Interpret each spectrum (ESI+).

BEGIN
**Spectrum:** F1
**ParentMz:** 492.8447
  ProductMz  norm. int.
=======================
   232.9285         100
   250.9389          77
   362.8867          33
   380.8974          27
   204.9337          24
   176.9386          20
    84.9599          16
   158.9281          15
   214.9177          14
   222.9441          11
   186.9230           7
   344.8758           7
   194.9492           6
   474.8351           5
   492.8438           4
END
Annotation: Likely inorganic or metal-containing ion. Confidence 0.80. RT 0.9 min.

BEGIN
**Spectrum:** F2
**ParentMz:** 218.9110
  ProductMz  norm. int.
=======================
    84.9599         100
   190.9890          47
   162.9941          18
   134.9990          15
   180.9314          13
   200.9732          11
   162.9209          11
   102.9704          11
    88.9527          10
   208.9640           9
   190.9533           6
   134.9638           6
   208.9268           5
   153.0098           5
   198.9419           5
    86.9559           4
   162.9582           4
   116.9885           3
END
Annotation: Likely inorganic or metal-containing ion. Confidence 0.80. RT 0.9 min.

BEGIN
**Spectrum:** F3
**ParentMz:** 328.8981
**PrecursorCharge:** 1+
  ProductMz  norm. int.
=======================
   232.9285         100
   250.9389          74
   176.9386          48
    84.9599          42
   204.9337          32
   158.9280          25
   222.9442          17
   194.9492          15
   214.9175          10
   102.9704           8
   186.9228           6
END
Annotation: Likely inorganic or metal-containing ion. Confidence 0.80. RT 0.9 min.

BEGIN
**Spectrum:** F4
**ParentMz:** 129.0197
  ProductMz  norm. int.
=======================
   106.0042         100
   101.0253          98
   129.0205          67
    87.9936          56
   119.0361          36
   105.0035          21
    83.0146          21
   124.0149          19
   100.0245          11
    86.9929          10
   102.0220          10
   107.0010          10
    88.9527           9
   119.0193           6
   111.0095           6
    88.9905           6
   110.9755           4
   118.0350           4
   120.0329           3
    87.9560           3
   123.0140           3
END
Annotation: Mass differences fit CO to 101.0253, CH2O2 to 83.0146. RT 0.9 min.

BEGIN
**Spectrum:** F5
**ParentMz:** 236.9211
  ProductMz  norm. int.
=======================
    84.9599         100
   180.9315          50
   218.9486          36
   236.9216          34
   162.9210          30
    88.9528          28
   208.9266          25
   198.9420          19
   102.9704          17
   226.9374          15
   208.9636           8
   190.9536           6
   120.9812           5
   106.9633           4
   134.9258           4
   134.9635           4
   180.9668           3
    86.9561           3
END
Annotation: Likely inorganic or metal-containing ion. Confidence 0.80. RT 0.9 min.

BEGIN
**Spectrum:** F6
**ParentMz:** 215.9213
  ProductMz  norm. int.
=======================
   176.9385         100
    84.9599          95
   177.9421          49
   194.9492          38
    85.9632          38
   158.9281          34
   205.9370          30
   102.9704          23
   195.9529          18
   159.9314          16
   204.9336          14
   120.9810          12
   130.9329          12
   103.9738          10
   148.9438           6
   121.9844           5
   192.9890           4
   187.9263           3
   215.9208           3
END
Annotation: Likely inorganic or metal-containing ion. Confidence 0.80. RT 0.9 min.

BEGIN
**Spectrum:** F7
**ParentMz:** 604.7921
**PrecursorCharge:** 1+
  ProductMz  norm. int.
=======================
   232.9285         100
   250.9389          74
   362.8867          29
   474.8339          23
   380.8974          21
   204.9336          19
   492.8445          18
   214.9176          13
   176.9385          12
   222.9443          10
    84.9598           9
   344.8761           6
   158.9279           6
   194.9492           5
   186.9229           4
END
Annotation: Likely inorganic or metal-containing ion. Confidence 0.80. RT 0.9 min.

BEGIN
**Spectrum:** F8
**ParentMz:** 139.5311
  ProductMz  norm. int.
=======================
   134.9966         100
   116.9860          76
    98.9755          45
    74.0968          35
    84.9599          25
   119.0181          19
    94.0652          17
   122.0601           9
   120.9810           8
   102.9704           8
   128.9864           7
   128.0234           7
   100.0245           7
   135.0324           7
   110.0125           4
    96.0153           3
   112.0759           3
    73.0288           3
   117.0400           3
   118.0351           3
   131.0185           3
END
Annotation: No annotation. RT 0.9 min.

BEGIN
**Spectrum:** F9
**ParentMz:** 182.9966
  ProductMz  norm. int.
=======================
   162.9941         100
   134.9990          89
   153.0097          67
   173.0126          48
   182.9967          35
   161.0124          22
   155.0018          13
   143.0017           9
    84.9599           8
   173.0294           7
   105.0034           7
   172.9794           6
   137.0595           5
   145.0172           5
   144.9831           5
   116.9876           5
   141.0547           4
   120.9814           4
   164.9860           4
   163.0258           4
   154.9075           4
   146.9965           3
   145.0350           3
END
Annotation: Reads as calcium adduct ion (CaC6H7O4+). Confidence 0.85. RT 0.9 min.

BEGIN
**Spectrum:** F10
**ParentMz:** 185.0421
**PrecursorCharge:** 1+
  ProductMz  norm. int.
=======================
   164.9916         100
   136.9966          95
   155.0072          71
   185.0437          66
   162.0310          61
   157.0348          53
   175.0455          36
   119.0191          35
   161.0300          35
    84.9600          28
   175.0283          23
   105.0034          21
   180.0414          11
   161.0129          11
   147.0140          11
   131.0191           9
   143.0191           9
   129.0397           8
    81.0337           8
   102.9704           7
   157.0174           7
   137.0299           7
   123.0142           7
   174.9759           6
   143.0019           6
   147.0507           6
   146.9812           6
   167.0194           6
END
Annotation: Tentative composition C6H10NaO5+. This scan alone may not settle the call. Much of the strong signal is not assigned to this ion. RT 0.9 min.

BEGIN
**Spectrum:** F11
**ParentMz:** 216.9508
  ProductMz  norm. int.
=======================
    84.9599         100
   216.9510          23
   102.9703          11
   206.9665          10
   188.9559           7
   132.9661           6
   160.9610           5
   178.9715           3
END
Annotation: Likely inorganic or metal-containing ion. Confidence 0.80. RT 1.0 min.

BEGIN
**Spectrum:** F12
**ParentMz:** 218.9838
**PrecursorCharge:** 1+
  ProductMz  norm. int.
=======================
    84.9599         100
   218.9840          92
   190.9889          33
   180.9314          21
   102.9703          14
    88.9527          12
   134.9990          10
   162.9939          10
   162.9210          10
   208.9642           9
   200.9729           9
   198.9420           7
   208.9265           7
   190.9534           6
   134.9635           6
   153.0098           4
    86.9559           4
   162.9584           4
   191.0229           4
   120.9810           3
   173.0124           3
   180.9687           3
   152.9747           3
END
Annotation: Likely inorganic or metal-containing ion. Confidence 0.80. RT 1.0 min.

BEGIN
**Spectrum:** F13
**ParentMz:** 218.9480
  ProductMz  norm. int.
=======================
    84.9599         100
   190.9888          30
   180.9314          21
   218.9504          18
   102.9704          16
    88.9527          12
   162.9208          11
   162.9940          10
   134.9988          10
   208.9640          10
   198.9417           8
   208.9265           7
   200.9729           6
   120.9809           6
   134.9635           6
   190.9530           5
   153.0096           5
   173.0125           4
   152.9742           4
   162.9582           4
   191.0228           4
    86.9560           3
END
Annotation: Likely inorganic or metal-containing ion. Confidence 0.80. RT 1.0 min.

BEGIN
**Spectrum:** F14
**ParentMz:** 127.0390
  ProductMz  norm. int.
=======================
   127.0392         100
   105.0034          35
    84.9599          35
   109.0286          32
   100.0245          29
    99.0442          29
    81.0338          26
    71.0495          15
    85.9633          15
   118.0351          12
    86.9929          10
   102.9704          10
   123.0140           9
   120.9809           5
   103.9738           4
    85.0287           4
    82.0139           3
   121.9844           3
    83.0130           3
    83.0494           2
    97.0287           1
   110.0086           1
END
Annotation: The ion is C6H7O3+. This scan alone may not settle the call. RT 1.0 min.

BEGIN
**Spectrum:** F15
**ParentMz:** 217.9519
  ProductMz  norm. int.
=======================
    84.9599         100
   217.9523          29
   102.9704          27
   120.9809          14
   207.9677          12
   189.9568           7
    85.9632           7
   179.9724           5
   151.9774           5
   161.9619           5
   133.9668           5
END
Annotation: Likely inorganic or metal-containing ion. Confidence 0.80. RT 1.0 min.

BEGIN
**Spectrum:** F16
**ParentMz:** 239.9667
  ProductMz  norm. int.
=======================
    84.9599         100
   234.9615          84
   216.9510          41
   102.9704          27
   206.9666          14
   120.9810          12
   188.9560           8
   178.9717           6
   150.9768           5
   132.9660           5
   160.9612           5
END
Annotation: Likely inorganic or metal-containing ion. Confidence 0.80. RT 1.0 min.

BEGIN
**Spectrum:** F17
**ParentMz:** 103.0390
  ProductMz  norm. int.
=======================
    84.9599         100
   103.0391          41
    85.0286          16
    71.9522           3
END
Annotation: Ion C4H7O3+, likely [M+H]+ of C4H6O3; structure open. Much of the strong signal is not assigned to this ion. RT 1.0 min.

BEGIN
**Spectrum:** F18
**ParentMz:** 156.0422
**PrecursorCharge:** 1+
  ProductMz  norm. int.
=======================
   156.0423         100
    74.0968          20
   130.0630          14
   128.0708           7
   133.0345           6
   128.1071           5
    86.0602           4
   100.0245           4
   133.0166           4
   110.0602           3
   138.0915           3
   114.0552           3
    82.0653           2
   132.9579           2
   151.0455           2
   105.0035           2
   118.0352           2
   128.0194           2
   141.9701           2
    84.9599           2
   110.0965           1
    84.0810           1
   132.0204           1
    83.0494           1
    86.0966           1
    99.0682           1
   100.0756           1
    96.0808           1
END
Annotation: Tentative composition C5H11KNO2+. This ion alone may not settle the call. RT 1.0 min.

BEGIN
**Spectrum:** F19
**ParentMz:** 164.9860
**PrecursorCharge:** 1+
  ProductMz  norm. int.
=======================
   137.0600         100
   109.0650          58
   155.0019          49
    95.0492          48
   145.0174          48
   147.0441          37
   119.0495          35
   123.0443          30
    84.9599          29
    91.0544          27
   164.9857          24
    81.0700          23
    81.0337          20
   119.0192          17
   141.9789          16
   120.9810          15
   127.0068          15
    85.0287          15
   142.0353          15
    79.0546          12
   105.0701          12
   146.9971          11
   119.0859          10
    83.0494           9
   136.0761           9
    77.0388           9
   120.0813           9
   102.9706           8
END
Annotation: Mass differences fit SO3 to 85.0287. Small ions: 85.0287 C4H5O2+. RT 1.0 min.

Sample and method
Species named by the depositors: Solanum lycopersicum
Acquired on: Q Exactive
Study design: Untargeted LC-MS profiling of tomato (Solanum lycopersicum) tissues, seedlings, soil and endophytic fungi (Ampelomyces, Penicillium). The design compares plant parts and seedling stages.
Sample metadata: method: Scherzo column, positive ESI, Q Exactive; extract: methanol-water (1:1); material: soil
Title: Tomato Endophyte Positive Mode
